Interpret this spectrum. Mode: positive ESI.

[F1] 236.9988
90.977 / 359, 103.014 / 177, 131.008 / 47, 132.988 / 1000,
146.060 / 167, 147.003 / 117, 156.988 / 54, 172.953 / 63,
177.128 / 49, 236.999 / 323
Likely inorganic or metal-containing ion. A better scan would help confirm this. Eluted at 0.5 min.

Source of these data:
Organism or sample type: Mus musculus
Mass spectrometer: Q Exactive
Preparation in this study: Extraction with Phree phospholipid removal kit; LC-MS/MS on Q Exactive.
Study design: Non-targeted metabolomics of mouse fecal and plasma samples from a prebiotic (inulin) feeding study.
Material: plasma
Extract: Phree phospholipid removal kit
Treatment: inulin prebiotic
Data set: Plasma and Fecal Samples
